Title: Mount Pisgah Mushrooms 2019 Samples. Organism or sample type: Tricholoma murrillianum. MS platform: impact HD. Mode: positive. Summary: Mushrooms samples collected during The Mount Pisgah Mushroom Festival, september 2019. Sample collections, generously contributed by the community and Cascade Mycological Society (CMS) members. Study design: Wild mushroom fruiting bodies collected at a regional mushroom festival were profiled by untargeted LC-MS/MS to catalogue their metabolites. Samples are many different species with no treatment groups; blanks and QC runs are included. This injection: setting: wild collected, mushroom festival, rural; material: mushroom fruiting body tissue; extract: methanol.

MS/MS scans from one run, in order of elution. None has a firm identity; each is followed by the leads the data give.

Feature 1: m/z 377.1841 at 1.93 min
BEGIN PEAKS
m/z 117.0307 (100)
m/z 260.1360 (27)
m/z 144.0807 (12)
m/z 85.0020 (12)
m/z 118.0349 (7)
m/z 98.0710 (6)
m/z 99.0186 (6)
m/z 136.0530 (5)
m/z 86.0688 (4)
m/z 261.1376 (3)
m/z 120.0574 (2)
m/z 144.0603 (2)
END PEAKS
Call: Low-mass fragments fit 144.0807 C10H10N+, 99.0186 C3H3N2O2+, 98.0710 C4H8N3+.

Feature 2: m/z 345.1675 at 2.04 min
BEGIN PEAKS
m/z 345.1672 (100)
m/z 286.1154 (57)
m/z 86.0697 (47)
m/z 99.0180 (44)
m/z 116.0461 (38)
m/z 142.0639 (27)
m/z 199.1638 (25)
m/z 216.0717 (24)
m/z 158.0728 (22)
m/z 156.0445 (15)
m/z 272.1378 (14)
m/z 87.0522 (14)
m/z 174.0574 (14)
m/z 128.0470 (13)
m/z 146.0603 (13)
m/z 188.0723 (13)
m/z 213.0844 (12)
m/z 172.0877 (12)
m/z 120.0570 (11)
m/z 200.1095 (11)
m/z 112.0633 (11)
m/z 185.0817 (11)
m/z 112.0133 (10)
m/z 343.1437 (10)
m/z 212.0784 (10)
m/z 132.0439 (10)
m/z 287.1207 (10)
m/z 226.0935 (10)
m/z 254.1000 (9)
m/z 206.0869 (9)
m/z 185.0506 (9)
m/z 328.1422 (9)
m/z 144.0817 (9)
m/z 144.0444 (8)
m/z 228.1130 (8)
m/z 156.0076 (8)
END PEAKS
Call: Not annotated.

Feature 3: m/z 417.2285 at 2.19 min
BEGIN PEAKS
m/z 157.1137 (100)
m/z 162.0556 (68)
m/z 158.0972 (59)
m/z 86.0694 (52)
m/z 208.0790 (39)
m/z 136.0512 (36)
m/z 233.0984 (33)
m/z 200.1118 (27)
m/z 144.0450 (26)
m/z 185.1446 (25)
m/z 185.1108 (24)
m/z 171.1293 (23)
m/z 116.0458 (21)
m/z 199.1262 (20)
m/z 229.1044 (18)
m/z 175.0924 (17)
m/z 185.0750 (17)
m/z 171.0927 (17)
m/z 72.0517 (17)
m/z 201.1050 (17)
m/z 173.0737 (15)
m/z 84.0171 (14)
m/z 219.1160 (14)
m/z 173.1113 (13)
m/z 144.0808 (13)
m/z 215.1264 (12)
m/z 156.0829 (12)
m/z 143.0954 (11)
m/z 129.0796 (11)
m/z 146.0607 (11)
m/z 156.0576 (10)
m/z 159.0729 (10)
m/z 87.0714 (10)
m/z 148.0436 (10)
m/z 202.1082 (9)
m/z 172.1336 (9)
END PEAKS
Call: Low-mass fragments fit 158.0972 C11H12N+, 144.0808 C10H10N+.

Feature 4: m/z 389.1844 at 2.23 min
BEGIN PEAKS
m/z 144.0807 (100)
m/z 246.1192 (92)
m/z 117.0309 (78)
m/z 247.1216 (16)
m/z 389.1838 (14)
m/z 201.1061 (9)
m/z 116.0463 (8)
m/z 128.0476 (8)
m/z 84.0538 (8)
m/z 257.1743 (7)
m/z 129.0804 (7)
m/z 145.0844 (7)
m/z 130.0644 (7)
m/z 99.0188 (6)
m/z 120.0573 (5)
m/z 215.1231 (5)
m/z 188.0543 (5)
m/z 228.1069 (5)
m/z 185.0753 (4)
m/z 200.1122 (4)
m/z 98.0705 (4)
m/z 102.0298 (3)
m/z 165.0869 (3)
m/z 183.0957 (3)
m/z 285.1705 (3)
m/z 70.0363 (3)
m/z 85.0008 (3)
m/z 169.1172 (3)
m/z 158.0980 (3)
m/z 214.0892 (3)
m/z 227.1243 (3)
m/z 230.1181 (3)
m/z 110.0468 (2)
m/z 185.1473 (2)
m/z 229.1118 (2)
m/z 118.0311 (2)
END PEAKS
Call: Low-mass fragments fit 144.0807 C10H10N+, 130.0644 C9H8N+, 99.0188 C3H3N2O2+.

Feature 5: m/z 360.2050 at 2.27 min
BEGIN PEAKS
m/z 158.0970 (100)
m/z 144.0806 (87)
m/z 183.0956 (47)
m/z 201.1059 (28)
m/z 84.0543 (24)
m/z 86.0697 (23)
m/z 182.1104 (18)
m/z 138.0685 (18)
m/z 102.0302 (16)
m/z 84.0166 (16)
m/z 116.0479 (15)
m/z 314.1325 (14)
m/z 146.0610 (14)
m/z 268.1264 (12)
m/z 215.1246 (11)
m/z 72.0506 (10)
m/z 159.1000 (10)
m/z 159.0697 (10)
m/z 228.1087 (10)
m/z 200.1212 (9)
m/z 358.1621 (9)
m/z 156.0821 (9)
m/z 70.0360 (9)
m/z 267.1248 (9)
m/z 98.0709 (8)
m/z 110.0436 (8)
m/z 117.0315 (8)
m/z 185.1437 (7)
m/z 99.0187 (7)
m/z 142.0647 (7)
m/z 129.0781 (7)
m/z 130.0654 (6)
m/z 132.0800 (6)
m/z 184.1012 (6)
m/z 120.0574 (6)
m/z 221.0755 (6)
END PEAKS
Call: Low-mass fragments fit 158.0970 C11H12N+, 144.0806 C10H10N+, 142.0647 C10H8N+, 132.0800 C9H10N+, 130.0654 C9H8N+, 99.0187 C3H3N2O2+, 98.0709 C4H8N3+.

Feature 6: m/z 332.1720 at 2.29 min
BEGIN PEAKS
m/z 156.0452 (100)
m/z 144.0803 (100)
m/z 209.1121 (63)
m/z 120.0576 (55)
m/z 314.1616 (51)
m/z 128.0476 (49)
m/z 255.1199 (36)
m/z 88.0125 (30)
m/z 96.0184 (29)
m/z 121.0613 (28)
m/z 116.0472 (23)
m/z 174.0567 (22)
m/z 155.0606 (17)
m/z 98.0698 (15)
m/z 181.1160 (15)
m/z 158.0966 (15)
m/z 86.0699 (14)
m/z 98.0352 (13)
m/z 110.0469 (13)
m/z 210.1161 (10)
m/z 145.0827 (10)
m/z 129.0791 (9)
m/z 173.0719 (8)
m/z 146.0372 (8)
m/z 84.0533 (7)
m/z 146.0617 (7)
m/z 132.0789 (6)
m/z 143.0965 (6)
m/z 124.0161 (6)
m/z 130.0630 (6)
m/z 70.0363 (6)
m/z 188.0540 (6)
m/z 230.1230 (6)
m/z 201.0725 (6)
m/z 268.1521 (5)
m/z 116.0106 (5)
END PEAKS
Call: Mass differences fit H2O to 314.1616. Low-mass fragments fit 158.0966 C11H12N+, 144.0803 C10H10N+, 96.0184 C3H2N3O+.

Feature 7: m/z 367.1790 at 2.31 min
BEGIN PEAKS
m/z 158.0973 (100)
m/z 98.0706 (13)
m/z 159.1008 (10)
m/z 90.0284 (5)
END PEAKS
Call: Low-mass fragments fit 158.0973 C11H12N+, 98.0706 C4H8N3+.

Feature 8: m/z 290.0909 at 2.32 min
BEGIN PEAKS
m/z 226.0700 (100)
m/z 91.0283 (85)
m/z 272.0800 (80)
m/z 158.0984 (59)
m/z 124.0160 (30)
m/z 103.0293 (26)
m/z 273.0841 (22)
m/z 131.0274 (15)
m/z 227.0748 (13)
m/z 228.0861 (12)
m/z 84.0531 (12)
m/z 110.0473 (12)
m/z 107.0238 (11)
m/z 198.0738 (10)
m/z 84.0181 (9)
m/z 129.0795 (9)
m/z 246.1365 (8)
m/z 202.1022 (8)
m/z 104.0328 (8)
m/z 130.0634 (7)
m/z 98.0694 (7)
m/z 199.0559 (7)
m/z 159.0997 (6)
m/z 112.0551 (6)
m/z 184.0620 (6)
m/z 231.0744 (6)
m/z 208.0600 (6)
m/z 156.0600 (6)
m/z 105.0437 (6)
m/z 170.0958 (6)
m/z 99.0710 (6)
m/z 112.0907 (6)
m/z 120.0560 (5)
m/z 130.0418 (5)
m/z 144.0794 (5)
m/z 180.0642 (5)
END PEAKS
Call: Tentative formulas, best first: C10H17N3O5P+, score 0.18. Mass differences fit H2O to 272.0800. Low-mass fragments fit 170.0958 C12H12N+, 91.0283 C5H3N2+.

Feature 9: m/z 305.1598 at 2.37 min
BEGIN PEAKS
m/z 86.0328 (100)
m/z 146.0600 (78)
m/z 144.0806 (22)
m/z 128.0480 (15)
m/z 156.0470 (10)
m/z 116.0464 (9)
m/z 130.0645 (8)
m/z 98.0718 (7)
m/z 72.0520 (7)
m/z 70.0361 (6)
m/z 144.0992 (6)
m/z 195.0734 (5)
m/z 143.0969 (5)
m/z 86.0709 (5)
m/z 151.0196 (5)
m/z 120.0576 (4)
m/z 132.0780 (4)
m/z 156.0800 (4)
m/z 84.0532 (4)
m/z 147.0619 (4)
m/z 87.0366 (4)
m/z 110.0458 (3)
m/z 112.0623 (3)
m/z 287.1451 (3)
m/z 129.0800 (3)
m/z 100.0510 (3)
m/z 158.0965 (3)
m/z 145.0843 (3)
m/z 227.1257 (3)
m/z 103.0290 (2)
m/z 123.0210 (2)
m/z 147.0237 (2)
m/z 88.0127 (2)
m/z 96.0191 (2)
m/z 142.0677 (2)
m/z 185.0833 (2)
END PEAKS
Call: Low-mass fragments fit 144.0806 C10H10N+, 130.0645 C9H8N+.

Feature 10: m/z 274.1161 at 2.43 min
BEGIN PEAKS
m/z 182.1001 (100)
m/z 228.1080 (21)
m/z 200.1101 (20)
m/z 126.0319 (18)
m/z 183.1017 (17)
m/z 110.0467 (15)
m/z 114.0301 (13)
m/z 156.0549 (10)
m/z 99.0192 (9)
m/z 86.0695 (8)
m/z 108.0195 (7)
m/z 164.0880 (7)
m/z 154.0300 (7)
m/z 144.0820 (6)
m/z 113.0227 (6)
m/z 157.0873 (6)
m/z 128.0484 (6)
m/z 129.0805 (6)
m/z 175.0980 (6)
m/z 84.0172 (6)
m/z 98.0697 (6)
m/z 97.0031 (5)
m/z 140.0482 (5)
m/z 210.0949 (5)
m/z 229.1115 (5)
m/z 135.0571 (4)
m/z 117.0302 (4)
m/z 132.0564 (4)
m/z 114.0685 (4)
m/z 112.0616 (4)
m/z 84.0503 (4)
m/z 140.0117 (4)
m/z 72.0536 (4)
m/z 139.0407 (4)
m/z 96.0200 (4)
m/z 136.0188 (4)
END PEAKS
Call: Low-mass fragments fit 156.0549 C9H6N3+, 113.0227 C5H5O3+, 99.0192 C3H3N2O2+.

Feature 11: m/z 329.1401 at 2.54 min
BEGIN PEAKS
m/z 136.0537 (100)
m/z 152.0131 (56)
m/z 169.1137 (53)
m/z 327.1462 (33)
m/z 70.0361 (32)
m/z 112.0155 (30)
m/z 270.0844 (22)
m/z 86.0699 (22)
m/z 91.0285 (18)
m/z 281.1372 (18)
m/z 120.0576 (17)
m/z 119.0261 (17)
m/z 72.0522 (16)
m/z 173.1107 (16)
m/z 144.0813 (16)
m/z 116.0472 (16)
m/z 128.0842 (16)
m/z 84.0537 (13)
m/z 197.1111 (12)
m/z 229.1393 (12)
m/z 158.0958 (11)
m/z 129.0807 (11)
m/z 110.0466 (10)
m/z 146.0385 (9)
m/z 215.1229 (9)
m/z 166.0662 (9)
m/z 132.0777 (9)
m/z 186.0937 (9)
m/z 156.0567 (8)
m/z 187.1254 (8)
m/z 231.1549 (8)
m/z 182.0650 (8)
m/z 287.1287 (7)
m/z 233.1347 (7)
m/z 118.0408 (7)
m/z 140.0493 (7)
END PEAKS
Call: Mass differences fit CH4S to 281.1372. Low-mass fragments fit 158.0958 C11H12N+, 144.0813 C10H10N+, 91.0285 C5H3N2+.

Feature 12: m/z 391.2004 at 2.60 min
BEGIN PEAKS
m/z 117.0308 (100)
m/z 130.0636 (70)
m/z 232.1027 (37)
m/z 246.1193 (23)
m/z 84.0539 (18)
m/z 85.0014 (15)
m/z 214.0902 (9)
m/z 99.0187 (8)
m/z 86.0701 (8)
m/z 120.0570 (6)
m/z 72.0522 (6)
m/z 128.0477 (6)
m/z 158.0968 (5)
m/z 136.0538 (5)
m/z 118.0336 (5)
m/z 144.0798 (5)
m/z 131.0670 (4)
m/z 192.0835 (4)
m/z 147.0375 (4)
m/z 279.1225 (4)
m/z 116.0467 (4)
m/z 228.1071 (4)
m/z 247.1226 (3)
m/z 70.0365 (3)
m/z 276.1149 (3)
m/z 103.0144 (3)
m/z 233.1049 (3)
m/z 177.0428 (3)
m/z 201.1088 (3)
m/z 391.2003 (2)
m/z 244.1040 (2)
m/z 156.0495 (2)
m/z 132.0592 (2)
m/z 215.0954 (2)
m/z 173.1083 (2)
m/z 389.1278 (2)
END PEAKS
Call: Low-mass fragments fit 158.0968 C11H12N+, 99.0187 C3H3N2O2+.

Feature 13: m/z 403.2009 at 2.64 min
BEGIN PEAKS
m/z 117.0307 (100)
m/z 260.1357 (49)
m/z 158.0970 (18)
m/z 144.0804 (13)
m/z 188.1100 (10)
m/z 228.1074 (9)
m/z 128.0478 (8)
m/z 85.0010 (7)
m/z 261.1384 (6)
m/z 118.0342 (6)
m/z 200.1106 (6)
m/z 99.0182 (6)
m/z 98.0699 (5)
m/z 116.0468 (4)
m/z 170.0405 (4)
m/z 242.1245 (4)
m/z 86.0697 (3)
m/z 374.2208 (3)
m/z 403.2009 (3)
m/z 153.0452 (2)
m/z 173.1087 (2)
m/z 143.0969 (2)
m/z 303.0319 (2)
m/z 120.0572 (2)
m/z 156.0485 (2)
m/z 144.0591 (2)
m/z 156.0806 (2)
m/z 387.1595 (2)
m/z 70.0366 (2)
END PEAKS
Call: Low-mass fragments fit 158.0970 C11H12N+, 144.0804 C10H10N+, 99.0182 C3H3N2O2+.

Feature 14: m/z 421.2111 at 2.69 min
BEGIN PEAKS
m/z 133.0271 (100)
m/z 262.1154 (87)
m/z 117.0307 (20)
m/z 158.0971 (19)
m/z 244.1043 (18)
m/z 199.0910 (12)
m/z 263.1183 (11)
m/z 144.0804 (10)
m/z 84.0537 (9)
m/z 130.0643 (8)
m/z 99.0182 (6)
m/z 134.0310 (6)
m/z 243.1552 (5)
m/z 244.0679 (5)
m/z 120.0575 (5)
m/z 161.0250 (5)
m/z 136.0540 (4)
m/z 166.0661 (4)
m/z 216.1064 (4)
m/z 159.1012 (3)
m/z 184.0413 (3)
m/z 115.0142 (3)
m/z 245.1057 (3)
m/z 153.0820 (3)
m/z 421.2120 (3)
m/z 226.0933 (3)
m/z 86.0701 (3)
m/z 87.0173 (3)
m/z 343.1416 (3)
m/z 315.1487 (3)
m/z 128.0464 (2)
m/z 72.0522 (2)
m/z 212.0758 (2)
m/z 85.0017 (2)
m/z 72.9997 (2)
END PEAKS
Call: Low-mass fragments fit 158.0971 C11H12N+, 144.0804 C10H10N+, 130.0643 C9H8N+, 99.0182 C3H3N2O2+.

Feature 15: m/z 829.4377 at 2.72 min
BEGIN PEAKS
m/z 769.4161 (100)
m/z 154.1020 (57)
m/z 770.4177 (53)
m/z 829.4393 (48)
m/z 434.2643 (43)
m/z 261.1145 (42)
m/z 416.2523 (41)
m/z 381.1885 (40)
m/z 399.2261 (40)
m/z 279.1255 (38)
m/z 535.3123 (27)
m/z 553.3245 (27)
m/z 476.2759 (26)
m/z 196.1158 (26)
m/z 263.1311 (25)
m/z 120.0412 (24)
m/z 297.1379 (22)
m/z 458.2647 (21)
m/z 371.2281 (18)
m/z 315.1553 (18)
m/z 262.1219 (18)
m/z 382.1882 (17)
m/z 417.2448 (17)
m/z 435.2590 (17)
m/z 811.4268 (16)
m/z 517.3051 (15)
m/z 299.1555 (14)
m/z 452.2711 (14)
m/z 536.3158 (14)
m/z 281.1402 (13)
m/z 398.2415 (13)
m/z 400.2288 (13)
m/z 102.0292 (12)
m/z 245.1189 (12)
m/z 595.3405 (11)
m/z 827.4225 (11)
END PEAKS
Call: Mass differences fit H2O to 811.4268, C2H4O2 to 769.4161.

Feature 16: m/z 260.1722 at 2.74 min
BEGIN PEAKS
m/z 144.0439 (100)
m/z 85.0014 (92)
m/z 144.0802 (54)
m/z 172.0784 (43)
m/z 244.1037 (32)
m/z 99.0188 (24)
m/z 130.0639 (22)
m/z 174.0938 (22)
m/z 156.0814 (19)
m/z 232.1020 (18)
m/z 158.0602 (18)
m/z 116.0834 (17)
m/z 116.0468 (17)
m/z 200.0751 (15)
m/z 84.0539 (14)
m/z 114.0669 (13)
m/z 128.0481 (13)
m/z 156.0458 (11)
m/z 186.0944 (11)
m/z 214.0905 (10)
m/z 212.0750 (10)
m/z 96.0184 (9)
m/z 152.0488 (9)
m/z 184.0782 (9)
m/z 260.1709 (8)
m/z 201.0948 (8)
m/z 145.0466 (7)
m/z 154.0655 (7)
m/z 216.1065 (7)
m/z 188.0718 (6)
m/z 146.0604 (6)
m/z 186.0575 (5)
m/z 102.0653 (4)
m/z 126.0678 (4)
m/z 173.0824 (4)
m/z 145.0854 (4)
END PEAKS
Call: Low-mass fragments fit 99.0188 C3H3N2O2+, 96.0184 C3H2N3O+.
